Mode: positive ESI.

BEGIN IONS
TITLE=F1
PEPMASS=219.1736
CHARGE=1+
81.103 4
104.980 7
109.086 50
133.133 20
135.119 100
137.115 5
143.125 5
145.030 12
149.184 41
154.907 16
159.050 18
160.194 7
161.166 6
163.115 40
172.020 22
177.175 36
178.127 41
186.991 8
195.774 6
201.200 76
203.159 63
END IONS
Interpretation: Best ion formula, uncertain: C15H23O+. A better scan would help confirm this. Much of the strong signal is not assigned to this ion. Eluted at 9.2 min.

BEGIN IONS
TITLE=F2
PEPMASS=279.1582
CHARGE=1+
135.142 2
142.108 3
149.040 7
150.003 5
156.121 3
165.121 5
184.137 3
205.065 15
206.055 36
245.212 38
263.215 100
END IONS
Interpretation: The ion is C16H23O4+. A better scan would help confirm this. Much of the strong signal is not assigned to this ion. Eluted at 9.3 min.

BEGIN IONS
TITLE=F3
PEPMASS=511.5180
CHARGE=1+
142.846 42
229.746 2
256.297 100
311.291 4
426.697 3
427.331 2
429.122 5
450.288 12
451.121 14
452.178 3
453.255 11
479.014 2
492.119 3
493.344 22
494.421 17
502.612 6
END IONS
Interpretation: Best ion formula, uncertain: C32H67N2O2+. A better scan would help confirm this. Much of the strong signal is not assigned to this ion. Eluted at 9.3 min.

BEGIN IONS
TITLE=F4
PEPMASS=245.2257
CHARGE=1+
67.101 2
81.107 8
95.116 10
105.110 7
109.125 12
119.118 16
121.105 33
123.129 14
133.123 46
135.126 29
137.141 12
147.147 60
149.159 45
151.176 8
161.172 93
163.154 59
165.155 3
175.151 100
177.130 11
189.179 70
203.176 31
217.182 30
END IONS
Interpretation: Best ion formula, uncertain: C18H29+. Possibly formed in the source. Much of the strong signal is not assigned to this ion. Eluted at 8.2 min.

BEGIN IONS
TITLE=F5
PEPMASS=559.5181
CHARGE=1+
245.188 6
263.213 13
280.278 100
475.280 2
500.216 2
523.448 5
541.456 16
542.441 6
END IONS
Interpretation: Best ion formula, uncertain: C36H67N2O2+. A better scan would help confirm this. Eluted at 8.5 min.

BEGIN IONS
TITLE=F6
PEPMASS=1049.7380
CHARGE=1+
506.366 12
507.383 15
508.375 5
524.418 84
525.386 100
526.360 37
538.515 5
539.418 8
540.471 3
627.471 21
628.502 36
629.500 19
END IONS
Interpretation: The ion is C52H109N2O14P2+. What was isolated is the M+2 isotope of that ion. Eluted at 9.1 min.

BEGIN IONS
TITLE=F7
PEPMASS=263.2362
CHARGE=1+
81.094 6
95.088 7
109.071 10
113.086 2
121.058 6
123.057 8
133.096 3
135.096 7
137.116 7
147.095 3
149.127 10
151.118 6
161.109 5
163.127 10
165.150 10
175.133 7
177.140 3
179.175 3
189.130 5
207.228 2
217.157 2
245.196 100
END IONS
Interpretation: The ion is C18H31O+. A better scan would help confirm this. Much of the strong signal is not assigned to this ion. Eluted at 8.3 min.

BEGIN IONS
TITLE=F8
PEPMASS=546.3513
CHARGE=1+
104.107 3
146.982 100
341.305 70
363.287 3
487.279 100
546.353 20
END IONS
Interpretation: Likely the lipid LPC 18:0 (C26H54NO7P, [M+Na]+). Eluted at 8.6 min.
Assigned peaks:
146.982 = C2H5NaO4P+
341.305 = C21H41O3+
487.279 = C23H45NaO7P+ (loss of C3H9N)
546.353 = precursor

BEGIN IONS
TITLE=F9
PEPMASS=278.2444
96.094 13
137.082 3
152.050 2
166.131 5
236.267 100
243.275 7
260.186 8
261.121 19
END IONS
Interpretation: Best ion formula, uncertain: C16H33NNaO+. Another ion of the same compound would help confirm this. Much of the strong signal is not assigned to this ion. Eluted at 9.2 min.

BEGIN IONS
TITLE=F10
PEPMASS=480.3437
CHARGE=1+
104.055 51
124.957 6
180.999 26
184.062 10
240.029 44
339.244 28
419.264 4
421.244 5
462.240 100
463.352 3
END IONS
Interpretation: The ion is C24H51NO6P+. A better scan would help confirm this. Eluted at 8.1 min.

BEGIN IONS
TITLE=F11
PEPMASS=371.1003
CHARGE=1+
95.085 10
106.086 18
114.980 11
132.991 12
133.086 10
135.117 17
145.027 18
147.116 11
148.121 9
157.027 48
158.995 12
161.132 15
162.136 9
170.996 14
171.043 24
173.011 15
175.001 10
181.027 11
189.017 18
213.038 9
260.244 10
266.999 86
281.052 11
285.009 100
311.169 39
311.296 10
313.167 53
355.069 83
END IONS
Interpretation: By mass alone: 161.132 C12H17+, 147.116 C11H15+, 135.117 C10H15+, 133.086 C6H13O3+, 106.086 C4H12NO2+, 95.085 C7H11+. Formula: undetermined. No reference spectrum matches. Eluted at 8.7 min.

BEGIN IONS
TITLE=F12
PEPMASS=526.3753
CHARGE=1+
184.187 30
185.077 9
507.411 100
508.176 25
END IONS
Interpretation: Best ion formula, uncertain: C26H55NO7P+. What was isolated is the M+2 isotope of that ion. Eluted at 9.0 min.

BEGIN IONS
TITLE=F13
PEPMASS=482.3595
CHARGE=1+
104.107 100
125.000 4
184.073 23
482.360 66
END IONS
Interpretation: Likely the lipid LPC O-16:0 (C24H52NO6P, [M+H]+). Eluted at 8.1 min.
Assigned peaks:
104.107 = C5H14NO+
125.000 = C2H6O4P+
184.073 = C5H15NO4P+
482.360 = precursor

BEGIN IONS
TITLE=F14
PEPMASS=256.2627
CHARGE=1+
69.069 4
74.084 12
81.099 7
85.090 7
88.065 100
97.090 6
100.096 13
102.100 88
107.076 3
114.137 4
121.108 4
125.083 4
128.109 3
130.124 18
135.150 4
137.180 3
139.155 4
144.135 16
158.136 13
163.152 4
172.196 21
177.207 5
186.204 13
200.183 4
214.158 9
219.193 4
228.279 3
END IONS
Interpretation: Best ion formula, uncertain: C16H34NO+. A better scan would help confirm this. Eluted at 9.0 min.

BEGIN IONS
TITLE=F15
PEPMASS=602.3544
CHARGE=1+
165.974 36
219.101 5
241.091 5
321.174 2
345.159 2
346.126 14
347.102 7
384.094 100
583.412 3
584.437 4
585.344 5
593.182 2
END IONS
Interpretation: The ion is C34H49N3NaO5+. A better scan would help confirm this. Eluted at 9.2 min.

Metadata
Species: Homo sapiens
Study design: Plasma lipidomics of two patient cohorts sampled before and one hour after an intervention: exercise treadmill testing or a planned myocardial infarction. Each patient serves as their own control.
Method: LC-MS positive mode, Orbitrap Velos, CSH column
Extract: modified Folch chloroform/methanol
Material: plasma
Data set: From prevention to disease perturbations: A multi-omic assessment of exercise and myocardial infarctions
